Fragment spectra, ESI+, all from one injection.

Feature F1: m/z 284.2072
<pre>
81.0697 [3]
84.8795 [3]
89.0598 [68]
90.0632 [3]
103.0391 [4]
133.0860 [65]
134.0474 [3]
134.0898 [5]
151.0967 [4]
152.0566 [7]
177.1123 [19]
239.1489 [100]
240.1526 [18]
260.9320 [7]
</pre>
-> Tentatively 3,6,9,12,15-Pentaoxaheptadecan-1-ol, CCOCCOCCOCCOCCOCCO (C12H26O6, [M+NH4]+). Class: Organooxygen compounds. Confidence 0.54. tR 39 s.
Assigned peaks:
  89.0598 C4H9O2+
  133.0860 C6H13O3+
  239.1489 C10H23O6+ (loss of C2H7N)
Chance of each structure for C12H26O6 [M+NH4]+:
  3,6,9,12,15-Pentaoxaheptadecan-1-ol, CCOCCOCCOCCOCCOCCO 0.54
  something else 0.46

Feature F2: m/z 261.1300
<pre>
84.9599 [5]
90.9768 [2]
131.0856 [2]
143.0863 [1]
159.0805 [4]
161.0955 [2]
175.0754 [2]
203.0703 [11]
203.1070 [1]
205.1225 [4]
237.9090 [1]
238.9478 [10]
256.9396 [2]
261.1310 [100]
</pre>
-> Ion formula C10H22NaO6+; adduct and structure open. Another ion of the same compound would help confirm this. tR 40 s.

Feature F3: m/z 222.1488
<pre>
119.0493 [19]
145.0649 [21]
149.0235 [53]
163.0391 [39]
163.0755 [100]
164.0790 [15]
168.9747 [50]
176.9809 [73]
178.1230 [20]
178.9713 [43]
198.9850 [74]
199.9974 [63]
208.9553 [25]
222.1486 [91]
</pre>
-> Tentative composition C13H20NO2+. Some main peaks are unassigned, so the spectrum may be mixed. tR 40 s.

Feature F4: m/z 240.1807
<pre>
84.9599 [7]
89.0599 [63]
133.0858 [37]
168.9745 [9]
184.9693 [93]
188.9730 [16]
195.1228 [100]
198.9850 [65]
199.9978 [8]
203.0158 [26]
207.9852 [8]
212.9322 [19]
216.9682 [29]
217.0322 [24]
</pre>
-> Ion formula C10H26NO5+; adduct and structure open. This scan alone may not settle the call. Some main peaks are unassigned, so the spectrum may be mixed. tR 40 s.

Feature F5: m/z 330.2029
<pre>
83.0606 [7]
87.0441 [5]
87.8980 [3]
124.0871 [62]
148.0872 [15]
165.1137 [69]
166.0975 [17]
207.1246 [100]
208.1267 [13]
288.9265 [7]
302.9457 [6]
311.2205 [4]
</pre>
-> No confident formula. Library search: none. tR 40 s.

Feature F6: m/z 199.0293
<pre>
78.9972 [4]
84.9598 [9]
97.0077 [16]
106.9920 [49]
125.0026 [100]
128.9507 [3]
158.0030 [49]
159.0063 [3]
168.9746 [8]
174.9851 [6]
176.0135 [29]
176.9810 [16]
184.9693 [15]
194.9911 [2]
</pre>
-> Probably not a sample metabolite as such: calcium adduct ion, CaC8H7N4+. This scan alone may not settle the call. Confidence 0.70. tR 41 s.

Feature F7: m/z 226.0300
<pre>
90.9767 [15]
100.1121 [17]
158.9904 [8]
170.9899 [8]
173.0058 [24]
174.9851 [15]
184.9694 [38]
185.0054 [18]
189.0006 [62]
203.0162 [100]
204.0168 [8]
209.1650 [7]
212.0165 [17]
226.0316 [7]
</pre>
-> Probably not a sample metabolite as such: calcium adduct ion, CaC9H13NOCl+. Confidence 0.57. tR 42 s.

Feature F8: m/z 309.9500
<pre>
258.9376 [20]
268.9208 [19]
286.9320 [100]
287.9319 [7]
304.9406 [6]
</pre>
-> Likely inorganic or metal-containing ion. Confidence 0.80. tR 42 s.

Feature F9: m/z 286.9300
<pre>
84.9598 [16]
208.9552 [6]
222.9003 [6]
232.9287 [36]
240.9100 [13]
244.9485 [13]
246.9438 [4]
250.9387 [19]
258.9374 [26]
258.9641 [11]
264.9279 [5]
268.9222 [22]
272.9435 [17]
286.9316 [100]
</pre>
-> Likely inorganic or metal-containing ion. Confidence 0.80. tR 42 s.

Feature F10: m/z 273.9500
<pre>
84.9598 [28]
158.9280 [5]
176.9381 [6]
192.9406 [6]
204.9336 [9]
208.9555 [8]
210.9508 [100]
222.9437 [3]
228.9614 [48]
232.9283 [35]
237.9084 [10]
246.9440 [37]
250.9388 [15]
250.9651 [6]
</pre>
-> Likely inorganic or metal-containing ion. Confidence 0.80. tR 43 s.

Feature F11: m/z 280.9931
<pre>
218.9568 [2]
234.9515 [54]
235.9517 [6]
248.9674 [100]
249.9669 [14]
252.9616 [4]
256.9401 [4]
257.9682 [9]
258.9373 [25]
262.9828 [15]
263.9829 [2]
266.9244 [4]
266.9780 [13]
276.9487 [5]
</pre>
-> Likely inorganic or metal-containing ion. Confidence 0.80. tR 44 s.

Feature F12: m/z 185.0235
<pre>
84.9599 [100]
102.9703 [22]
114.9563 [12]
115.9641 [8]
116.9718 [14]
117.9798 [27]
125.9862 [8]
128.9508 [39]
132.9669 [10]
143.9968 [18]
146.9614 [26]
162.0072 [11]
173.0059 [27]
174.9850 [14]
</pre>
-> Likely inorganic or metal-containing ion. Confidence 0.80. tR 44 s.

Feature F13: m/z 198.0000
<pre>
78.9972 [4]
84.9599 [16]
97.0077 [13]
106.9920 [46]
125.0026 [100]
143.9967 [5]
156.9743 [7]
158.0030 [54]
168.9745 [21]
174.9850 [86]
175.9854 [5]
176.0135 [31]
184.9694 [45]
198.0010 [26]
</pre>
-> Likely metal adduct ion. Confidence 0.62. tR 44 s.

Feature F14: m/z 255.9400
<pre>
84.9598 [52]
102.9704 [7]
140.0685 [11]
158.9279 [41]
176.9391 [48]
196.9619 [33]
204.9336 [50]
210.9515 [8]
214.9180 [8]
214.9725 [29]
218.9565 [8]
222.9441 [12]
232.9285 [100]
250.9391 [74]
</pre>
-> Likely inorganic or metal-containing ion. Confidence 0.80. tR 44 s.

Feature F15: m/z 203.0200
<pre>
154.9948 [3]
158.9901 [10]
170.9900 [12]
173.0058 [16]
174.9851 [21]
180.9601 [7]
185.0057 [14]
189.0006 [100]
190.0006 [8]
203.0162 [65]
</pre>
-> Probably not a sample metabolite as such: calcium adduct ion, CaC10H11S+. Confidence 0.84. tR 45 s.

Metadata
Acquired on: Q Exactive
This injection: method: positive mode; run type: blank
Dataset: Marine DOM Hawaii K-Bay Survey
